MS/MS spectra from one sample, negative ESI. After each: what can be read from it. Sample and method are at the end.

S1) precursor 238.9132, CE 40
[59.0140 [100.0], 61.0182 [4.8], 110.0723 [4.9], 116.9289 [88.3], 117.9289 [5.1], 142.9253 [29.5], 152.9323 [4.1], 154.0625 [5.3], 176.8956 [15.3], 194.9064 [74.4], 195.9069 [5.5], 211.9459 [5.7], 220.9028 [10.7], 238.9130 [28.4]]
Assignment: Likely inorganic or metal-containing ion. RT = 136 s

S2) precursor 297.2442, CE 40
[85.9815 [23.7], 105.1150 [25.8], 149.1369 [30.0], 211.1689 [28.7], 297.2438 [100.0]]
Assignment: Best ion formula, uncertain: C18H33O3-. RT = 137 s

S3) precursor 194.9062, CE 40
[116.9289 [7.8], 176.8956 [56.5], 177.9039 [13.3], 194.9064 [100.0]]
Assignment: Likely inorganic or metal-containing ion. RT = 137 s

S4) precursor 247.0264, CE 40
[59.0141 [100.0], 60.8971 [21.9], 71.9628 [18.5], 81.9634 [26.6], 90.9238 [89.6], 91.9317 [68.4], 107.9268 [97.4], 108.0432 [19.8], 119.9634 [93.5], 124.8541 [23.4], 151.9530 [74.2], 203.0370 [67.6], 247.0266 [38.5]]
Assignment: Likely inorganic or metal-containing ion. RT = 137 s

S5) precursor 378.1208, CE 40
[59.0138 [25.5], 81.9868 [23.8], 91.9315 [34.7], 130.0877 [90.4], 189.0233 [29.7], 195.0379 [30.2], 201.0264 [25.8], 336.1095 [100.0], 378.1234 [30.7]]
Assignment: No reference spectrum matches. Formula: undetermined. Mass differences fit C2H2O to 336.1095. RT = 137 s

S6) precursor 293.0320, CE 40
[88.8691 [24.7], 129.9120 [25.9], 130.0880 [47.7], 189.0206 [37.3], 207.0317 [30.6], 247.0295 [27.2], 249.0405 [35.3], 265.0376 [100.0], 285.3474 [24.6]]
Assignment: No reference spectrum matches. Formula: undetermined. Mass differences fit CO to 265.0376, C3H2O3 to 207.0317. RT = 138 s

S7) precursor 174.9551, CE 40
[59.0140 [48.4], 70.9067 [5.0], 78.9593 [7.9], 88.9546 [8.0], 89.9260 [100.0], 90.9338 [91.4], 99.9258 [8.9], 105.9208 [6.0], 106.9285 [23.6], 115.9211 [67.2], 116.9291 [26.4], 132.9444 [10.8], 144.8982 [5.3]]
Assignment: Likely inorganic or metal-containing ion. RT = 139 s

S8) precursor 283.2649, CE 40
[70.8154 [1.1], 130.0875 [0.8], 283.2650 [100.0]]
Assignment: Ion formula C18H35O2-; adduct and structure open. A better scan would help confirm this. RT = 139 s

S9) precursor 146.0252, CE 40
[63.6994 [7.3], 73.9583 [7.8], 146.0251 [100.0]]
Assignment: Best ion formula, uncertain: C8H4NO2-. A better scan would help confirm this. RT = 140 s

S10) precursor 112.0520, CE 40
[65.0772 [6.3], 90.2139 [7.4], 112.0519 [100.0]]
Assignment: Ion formula C4H6N3O-; adduct and structure open. A better scan would help confirm this. RT = 141 s

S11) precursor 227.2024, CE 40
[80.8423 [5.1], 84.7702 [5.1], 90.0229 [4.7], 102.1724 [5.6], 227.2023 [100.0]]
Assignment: Best ion formula, uncertain: C14H27O2-. A better scan would help confirm this. RT = 141 s

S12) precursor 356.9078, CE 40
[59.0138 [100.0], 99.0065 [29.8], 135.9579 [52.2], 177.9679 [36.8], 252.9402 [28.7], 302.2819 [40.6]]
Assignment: Likely inorganic or metal-containing ion. A better scan would help confirm this. RT = 141 s

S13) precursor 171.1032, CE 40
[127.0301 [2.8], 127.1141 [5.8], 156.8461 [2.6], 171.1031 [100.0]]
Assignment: Ion formula C9H15O3-; adduct and structure open. A better scan would help confirm this. RT = 142 s.
Peak assignments: 127.1141 = C8H15O- (CO2 lost) | 171.1031 = C9H15O3- precursor

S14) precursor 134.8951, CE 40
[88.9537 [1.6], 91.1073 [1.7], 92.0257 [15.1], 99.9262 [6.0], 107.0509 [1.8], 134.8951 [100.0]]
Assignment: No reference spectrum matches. Formula: undetermined. RT = 142 s

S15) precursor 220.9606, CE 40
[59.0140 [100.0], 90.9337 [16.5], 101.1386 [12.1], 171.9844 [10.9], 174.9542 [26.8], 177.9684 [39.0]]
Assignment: Likely inorganic or metal-containing ion. RT = 143 s

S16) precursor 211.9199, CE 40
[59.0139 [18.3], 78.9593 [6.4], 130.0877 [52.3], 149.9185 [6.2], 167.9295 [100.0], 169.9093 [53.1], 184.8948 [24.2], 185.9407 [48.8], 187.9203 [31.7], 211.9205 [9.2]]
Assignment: Likely inorganic or metal-containing ion. RT = 144 s

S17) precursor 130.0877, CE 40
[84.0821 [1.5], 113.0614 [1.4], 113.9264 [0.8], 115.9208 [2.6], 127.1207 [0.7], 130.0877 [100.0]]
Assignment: Ion formula C6H12NO2-; adduct and structure open. RT = 145 s

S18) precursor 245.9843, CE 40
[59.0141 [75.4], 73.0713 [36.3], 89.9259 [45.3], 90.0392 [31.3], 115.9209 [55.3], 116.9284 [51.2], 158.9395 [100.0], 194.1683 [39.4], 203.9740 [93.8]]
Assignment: Likely inorganic or metal-containing ion. RT = 146 s

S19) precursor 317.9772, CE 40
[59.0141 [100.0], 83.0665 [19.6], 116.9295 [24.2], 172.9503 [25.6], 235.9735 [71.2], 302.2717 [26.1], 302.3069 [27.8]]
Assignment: Reads as salt cluster ion (C6H11NO8PNaK-). RT = 148 s

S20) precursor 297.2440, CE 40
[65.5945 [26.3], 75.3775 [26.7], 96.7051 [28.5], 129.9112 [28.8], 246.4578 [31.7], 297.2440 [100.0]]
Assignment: Best ion formula, uncertain: C18H33O3-. A better scan would help confirm this. Some main peaks are unassigned, so the spectrum may be mixed. RT = 148 s

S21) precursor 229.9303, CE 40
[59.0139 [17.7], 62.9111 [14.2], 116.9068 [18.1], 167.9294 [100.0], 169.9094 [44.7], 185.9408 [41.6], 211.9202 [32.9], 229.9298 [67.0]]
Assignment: Likely inorganic or metal-containing ion. RT = 151 s

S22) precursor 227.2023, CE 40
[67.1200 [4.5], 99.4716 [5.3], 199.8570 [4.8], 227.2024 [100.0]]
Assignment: Best ion formula, uncertain: C14H27O2-. A better scan would help confirm this. RT = 151 s

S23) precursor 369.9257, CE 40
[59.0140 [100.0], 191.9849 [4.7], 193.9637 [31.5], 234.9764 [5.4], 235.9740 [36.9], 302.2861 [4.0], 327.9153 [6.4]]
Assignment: Likely inorganic or metal-containing ion. RT = 151 s

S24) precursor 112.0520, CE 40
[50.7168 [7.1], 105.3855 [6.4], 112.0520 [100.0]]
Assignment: Ion formula C4H6N3O-; adduct and structure open. A better scan would help confirm this. RT = 152 s

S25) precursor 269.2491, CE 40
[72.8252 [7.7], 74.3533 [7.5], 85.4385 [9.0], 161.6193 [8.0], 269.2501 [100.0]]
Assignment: Best ion formula, uncertain: C17H33O2-. A better scan would help confirm this. RT = 153 s

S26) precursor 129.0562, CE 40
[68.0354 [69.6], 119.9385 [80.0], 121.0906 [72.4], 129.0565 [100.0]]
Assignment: Best ion formula, uncertain: C6H9O3-. Some main peaks are unassigned, so the spectrum may be mixed. RT = 153 s

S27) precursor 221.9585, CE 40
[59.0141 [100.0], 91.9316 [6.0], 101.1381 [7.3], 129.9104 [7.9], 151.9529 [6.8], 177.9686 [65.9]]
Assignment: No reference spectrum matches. Formula: undetermined. Mass differences fit CO2 to 177.9686. RT = 153 s

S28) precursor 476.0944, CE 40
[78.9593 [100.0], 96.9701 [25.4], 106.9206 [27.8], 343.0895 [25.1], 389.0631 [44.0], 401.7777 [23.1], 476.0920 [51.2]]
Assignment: Likely inorganic or metal-containing ion. RT = 154 s

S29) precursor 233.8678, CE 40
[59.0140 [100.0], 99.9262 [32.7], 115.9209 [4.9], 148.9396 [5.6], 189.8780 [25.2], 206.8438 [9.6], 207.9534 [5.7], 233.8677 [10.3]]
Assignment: Likely inorganic or metal-containing ion. RT = 156 s

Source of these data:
Organism or sample type: Mus musculus
Mass spectrometer: Thermo Q Exactive HF hybrid Orbitrap
Study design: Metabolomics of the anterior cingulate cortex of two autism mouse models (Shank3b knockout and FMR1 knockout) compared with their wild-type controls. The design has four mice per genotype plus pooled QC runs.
Material: anterior cingulate cortex
Genotype: wild type
Strain: FVB129 (wild-type control for FMR1)
Sample metadata: treatment: WT; chromatography: Reversed phase; Thermo Hypersil GOLD aQ (100 x 2.1mm,1.9um)
Study: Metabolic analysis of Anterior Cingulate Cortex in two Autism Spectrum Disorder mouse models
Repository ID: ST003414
